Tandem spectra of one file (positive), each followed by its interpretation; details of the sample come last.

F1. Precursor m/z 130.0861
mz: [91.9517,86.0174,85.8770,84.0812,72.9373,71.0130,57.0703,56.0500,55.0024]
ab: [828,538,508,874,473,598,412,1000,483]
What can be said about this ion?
Neutral losses: CH2O2 to 84.0812, C3H9N to 71.0130. Peaks explained: 84.0812 C5H10N+, 71.0130 C3H3O2+, 57.0703 C4H9+, 56.0500 C3H6N+. Ion C6H12NO2+, likely [M+H]+ of C6H11NO2; structure open. Eluted at 4.8 min. CE 53.
Structure candidates, most likely first: 49% Pipecolic acid, O=C(O)C1CCCCN1 as [M+H]+ | 3% 2-amino-6-hydroxyhexanoic acid, NC(CCCCO)C(=O)O as [M+H-H2O]+ | 48% something else

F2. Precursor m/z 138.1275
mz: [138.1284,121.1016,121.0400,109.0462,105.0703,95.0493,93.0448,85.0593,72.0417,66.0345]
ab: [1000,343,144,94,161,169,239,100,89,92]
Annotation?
Neutral losses: NH3 to 121.1016. Main product ions: 121.1016 C9H13+, 66.0345 C4H4N+. Ion formula C9H16N+; adduct and structure open. Eluted at 4.7 min. CE 53.

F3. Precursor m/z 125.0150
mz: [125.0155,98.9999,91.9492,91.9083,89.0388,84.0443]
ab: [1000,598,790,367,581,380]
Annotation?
Neutral losses: HCl to 89.0388. Ion formula C7H6Cl+; adduct and structure open. A better scan would help confirm this. Eluted at 4.7 min. CE 53.

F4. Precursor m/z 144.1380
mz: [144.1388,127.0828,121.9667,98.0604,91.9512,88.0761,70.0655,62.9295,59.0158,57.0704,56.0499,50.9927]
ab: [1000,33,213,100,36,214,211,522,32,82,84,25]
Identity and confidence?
Neutral losses: C4H8 to 88.0761. Peaks explained: 88.0761 C4H10NO+, 70.0655 C4H8N+, 57.0704 C4H9+, 56.0499 C3H6N+. Ion C8H18NO+, likely [M+H]+ of C8H17NO; structure open. Eluted at 4.9 min. CE 53.

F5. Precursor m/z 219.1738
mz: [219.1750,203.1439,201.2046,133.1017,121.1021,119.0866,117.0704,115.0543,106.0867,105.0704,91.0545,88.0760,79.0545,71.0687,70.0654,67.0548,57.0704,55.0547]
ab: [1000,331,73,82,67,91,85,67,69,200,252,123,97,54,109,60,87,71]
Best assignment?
Not annotated. The spectrum may be mixed. Eluted at 4.9 min. CE 53.

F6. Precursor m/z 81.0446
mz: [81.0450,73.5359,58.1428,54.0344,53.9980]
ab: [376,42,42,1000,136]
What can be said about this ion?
Neutral losses: HCN to 54.0344. Ion C4H5N2+, likely [M+H]+ of C4H4N2; structure open. Eluted at 4.7 min. CE 53.
Structure candidates for C4H4N2 [M+H]+, most likely first: 29% Pyrimidine, c1cncnc1 | 7% Pyridazine, c1ccnnc1 | 7% Pyrazine, c1cnccn1 | 57% something else

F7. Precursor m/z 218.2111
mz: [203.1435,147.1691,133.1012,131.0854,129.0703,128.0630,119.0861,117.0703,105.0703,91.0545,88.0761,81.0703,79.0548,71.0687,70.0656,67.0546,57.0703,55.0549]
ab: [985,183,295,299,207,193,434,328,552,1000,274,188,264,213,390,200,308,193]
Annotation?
Fragments: 79.0548 C6H7+, 67.0546 C5H7+, 57.0703 C4H9+. Ion formula C12H28NO2+; adduct and structure open. Eluted at 4.9 min. CE 53.

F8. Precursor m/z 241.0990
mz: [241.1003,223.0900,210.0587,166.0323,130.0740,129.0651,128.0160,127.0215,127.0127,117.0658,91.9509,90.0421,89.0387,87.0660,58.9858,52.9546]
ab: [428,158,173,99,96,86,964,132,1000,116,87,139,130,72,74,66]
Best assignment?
Neutral losses: H2O to 223.0900, CH5N to 210.0587. Eluted at 4.7 min. CE 53.

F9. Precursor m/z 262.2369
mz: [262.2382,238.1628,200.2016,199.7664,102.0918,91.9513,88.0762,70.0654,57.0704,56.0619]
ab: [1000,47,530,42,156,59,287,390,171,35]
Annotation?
Assigned ions: 200.2016 C12H26NO+, 88.0762 C4H10NO+, 70.0654 C4H8N+. Tentatively 2-[2-(2-hydroxyethoxy)ethyl-octylamino]ethanol, CCCCCCCCN(CCO)CCOCCO (C14H31NO3, [M+H]+). Eluted at 4.8 min. CE 53.
Structure candidates for C14H31NO3 [M+H]+, most likely first: 68% 2-[2-(2-hydroxyethoxy)ethyl-octylamino]ethanol, CCCCCCCCN(CCO)CCOCCO | 32% something else

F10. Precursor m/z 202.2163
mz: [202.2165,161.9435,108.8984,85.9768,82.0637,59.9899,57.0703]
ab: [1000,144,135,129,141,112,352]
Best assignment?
Ion formula probably C12H28NO+. Eluted at 4.8 min. CE 53.

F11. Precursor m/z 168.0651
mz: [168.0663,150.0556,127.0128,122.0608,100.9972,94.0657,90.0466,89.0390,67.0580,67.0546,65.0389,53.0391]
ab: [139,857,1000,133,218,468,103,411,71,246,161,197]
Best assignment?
Neutral losses: H2O to 150.0556, CH2O2 to 122.0608, C2H2O3 to 94.0657. Assigned ions: 150.0556 C8H8NO2+, 94.0657 C6H8N+, 89.0390 C7H5+. [M+H]+ of C8H9NO3, probably Pyridoxal, Cc1ncc(CO)c(C=O)c1O. Likely class: Pyridines and derivatives. Eluted at 4.8 min. CE 53.
Structure candidates for C8H9NO3 [M+H]+, most likely first: 75% Pyridoxal, Cc1ncc(CO)c(C=O)c1O | 25% something else

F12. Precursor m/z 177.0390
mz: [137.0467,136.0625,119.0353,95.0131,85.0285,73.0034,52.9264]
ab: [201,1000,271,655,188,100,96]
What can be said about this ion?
Fragments: 95.0131 C5H3O2+, 85.0285 C4H5O2+. Ion C6H9O6+, likely [M+H]+ of C6H8O6; structure open. Some main peaks are unassigned, so the spectrum may be mixed. Eluted at 5.0 min. CE 53.

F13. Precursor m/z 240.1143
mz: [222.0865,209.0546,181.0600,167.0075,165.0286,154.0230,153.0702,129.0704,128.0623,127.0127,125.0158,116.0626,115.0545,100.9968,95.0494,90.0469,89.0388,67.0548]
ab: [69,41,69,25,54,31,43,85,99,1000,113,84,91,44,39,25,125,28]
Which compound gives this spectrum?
Unknown. The spectrum may be mixed. Eluted at 4.8 min. CE 53.

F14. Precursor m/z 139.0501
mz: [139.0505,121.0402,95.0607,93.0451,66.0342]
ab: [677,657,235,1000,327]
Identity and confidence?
Neutral losses: H2O to 121.0402, CO2 to 95.0607, CH2O2 to 93.0451. Fragment formulas: 121.0402 C6H5N2O+, 93.0451 C5H5N2+, 66.0342 C4H4N+. [M+H]+ of C6H6N2O2, probably Urocanic acid, O=C(O)C=Cc1cnc[nH]1. Eluted at 5.0 min. CE 53.
Structure candidates for C6H6N2O2 [M+H]+, most likely first: 88% Urocanic acid, O=C(O)C=Cc1cnc[nH]1 | 12% something else

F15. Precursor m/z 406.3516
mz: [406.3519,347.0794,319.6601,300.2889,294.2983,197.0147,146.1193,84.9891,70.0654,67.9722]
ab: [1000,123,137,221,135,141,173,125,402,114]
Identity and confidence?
Ion formula probably C22H48NO5+. A better scan would help confirm this. Eluted at 4.7 min. CE 53.

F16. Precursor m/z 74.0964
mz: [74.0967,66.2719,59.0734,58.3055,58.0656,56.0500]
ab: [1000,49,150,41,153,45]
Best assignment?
Ion formula C4H12N+; adduct and structure open. Eluted at 4.9 min. CE 53.
Structure candidates, most likely first: 30% Tetramethylammonium, C[N+](C)(C)C as [M]+ | 9% N,N-Dimethylethylamine, CCN(C)C as [M+H]+ | 61% something else

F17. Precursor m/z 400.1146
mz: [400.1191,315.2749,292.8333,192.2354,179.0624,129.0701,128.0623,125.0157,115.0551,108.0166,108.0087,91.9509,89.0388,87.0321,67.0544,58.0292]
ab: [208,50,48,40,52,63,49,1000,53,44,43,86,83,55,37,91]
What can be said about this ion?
Ranked ion formulas (unconfirmed): C18H23ClNO7+ 0.67; C17H23NO8P+ 0.19. If C18H23ClNO7+: peaks explained: 129.0701 C10H9+, 125.0157 C7H6Cl+, 115.0551 C9H7+, 89.0388 C7H5+. Eluted at 4.8 min. CE 53.

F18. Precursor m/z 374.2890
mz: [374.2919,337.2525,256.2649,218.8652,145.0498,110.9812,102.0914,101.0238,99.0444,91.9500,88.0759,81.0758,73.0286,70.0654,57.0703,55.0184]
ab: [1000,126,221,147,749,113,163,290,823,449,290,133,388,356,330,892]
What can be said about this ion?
Not annotated. Eluted at 4.7 min. CE 53.

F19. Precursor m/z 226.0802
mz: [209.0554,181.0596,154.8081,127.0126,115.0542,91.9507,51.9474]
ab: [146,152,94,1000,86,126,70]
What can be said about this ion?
Neutral losses: NH3 to 209.0554, CH3NO to 181.0596. Ion formula C12H15ClNO+; adduct and structure open. The selected precursor is its M+2 isotope peak. Eluted at 4.9 min. CE 53.

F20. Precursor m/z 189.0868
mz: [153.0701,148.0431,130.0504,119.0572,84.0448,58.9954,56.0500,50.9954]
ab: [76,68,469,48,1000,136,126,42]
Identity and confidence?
Peaks explained: 130.0504 C5H8NO3+, 84.0448 C4H6NO+, 56.0500 C3H6N+. Tentatively Aceglutamide, CC(=O)NC(CCC(N)=O)C(=O)O (C7H12N2O4, [M+H]+). Likely class: Carboxylic acids and derivatives. Eluted at 5.0 min. CE 53.
Structure candidates for C7H12N2O4 [M+H]+, most likely first: 66% Aceglutamide, CC(=O)NC(CCC(N)=O)C(=O)O | 34% something else

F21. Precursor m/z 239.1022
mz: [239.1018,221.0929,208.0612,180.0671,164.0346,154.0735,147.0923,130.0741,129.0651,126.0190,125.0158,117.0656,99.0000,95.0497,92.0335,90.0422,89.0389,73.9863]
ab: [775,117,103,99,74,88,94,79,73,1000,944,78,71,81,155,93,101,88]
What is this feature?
Neutral losses: H2O to 221.0929, CH5N to 208.0612. Ion formula C13H17ClNO+; adduct and structure open. The selected precursor is its M+1 isotope peak. Eluted at 4.7 min. CE 53.

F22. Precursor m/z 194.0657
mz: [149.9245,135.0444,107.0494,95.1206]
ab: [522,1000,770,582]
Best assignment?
Ion formula probably C6H12NO6+. Some main peaks are unassigned, so the spectrum may be mixed. Eluted at 5.0 min. CE 53.

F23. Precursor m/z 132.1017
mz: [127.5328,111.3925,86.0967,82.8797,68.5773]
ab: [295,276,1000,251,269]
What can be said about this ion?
Neutral losses: CH2O2 to 86.0967. Ion formula C6H14NO2+; adduct and structure open. A better scan would help confirm this. Some main peaks are unassigned, so the spectrum may be mixed. Eluted at 4.9 min. CE 53.

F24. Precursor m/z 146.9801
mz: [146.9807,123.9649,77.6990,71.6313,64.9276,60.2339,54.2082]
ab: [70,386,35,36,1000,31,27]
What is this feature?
Likely inorganic or metal-containing ion. Eluted at 4.9 min. CE 53.

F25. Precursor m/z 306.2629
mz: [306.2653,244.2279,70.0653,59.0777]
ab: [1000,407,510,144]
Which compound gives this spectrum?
Ion C16H36NO4+, likely [M+H]+ of C16H35NO4; structure open. A better scan would help confirm this. Eluted at 4.8 min. CE 53.
Structure candidates for C16H35NO4 [M+H]+, most likely first: 39% 2-[2-[2-(2-hydroxyethoxy)ethyl-octylamino]ethoxy]ethanol, CCCCCCCCN(CCOCCO)CCOCCO | 61% something else

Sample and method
Organism or sample type: Rattus norvegicus
Instrument: Thermo Q Exactive Orbitrap
Health: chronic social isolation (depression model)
Material: serum
Treatment: vehicle (saline)
Time: 3 weeks treatment
Sample: chromatography: HILIC; SeQuant ZIC-HILIC (150 x 2.1mm,5um); group: Chronic social isolation
Data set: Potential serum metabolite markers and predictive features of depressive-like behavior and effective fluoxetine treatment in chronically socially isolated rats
